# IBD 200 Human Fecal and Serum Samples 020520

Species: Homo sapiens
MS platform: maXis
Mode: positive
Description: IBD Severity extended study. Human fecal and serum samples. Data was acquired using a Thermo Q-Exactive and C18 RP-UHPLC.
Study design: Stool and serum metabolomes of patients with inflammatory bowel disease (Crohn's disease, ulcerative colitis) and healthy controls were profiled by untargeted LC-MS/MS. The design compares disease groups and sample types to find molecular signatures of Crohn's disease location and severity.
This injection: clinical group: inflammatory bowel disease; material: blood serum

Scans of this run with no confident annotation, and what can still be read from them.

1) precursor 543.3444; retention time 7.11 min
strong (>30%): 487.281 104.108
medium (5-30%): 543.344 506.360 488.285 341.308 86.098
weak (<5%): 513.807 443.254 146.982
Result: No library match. No confident formula. Fragments with one fitting formula: 104.108 C5H14NO+, 86.098 C5H12N+. Possible markers: 104.108 (choline).

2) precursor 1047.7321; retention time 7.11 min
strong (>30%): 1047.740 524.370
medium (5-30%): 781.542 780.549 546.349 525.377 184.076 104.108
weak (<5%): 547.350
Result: Ion formula C52H109N2O14P2+; adduct and structure open. Some main peaks are unassigned, so the spectrum may be mixed.

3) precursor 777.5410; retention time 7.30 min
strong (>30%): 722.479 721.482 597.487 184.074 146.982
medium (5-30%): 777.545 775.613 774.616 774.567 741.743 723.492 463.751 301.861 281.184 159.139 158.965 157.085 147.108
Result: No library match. No confident formula. Neutral losses: C4H8 to 721.482, C6H12O6 to 597.487.

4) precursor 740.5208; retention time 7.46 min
strong (>30%): 184.076
medium (5-30%): 604.533 [C38H70NO4+] 603.536 599.505 [C39H67O4+] 313.276 [C19H37O3+] 185.079 89.061
weak (<5%): 301.070 105.072 [C8H9+]
Result: Tentative composition C41H75NO8P+. Likely class: Glycerophospholipids. Estimated probability 0.72.

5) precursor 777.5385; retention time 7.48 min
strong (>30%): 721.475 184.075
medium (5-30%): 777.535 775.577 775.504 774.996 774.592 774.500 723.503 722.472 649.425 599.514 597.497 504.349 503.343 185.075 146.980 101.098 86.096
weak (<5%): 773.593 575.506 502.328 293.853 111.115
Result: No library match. No confident formula. Fragments with one fitting formula: 101.098 C6H13O+, 86.096 C5H12N+.

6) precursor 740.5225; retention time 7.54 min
strong (>30%): 184.075
medium (5-30%): 603.534 600.507 [C38H66NO4+] 599.497 313.271
weak (<5%): 675.994 601.505 330.285 129.092 123.045 89.062
Result: Tentative composition C41H75NO8P+. Likely class: Glycerophospholipids. A better scan would help confirm this. Estimated probability 0.69.

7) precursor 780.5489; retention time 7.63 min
strong (>30%): 780.550 [precursor] 184.075 146.983 [C2H5NaO4P+]
medium (5-30%): 723.486 722.478 [C38H70NNaO8P+ (loss of C4H10)] 721.478 [C39H71NaO8P+ (loss of C3H9N)] 599.494 598.491 597.484 576.506 575.501 86.099
weak (<5%): 600.501 577.518 502.332 478.332 185.076
Result: Tentative composition C42H80NNaO8P+. Likely class: Glycerophospholipids. Estimated probability 0.62.

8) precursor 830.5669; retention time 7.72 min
strong (>30%): 830.568 [precursor] 184.075
medium (5-30%): 826.516 796.519 776.593 775.525 774.503 773.507 772.487 771.486 651.553 650.596 [C44H76NO2+] 650.516 649.512 648.502 647.506 627.527 576.250 575.500 502.326 185.073 146.982 86.097 [C5H12N+]
weak (<5%): 782.568 625.530 [C41H69O4+] 552.248 341.301 87.045 [C4H7O2+]
Result: Tentative composition C48H81NO8P+. Likely class: Glycerophospholipids. Estimated probability 0.76.
